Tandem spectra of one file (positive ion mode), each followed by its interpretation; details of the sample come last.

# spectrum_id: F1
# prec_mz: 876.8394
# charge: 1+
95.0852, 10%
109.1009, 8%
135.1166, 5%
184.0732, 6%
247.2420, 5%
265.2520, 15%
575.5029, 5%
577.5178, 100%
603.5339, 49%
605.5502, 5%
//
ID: Low-mass fragments fit 135.1166 C10H15+, 109.1009 C8H13+, 95.0852 C7H11+. Elutes at 72.7 min.

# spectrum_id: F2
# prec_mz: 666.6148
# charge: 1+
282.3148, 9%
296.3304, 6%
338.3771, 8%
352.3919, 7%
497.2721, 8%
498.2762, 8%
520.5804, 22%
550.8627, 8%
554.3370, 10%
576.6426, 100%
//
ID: Ion formula probably C45H80NO2+. This scan alone may not settle the call. Elutes at 72.8 min.

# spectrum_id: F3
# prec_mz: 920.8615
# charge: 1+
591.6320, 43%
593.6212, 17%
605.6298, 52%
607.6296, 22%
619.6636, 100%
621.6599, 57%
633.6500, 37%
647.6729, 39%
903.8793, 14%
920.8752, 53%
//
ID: Ion formula probably C58H114NO6+. This scan alone may not settle the call. Elutes at 72.9 min.

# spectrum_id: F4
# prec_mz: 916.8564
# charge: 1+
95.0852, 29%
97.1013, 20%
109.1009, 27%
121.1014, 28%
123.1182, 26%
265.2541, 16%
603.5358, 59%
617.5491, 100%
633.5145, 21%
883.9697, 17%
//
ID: Ion formula probably C59H112NO5+. Elutes at 72.9 min.

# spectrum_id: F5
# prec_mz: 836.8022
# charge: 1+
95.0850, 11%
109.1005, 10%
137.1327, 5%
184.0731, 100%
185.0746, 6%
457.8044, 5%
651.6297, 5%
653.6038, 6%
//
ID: Low-mass fragments fit 109.1005 C8H13+, 95.0850 C7H11+. Elutes at 72.9 min.

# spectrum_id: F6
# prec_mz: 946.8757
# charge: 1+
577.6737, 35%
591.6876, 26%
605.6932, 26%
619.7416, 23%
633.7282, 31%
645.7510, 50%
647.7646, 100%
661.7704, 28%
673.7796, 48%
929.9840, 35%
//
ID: Ion formula probably C60H116NO6+. Elutes at 73.0 min.

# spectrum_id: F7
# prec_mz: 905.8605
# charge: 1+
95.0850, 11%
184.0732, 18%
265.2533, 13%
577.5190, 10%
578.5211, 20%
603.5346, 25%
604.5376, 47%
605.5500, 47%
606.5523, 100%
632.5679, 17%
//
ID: Ion formula probably C57H113N2O5+. This scan alone may not settle the call. Elutes at 73.0 min.

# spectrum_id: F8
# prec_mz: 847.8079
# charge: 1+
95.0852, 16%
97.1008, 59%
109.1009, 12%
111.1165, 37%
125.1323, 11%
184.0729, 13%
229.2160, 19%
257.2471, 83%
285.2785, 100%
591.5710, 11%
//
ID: Ion formula probably C55H107O5+. Elutes at 73.0 min.
Fragment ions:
  95.0852 = C7H11+
  97.1008 = C7H13+
  109.1009 = C8H13+
  111.1165 = C8H15+
  125.1323 = C9H17+
  184.0729 = C9H12O4+•
  229.2160 = C14H29O2+
  257.2471 = C16H33O2+
  285.2785 = C18H37O2+
  591.5710 = C39H75O3+

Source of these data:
Species: Homo sapiens
Instrument: LTQ Orbitrap Velos
Preparation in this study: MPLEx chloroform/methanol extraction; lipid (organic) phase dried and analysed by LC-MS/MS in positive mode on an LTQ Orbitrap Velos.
This injection: method: lipidomics, positive mode; material: Calu-3 2B4 cells; time: 7 hours; treatment: icMERS-CoV infection
Study: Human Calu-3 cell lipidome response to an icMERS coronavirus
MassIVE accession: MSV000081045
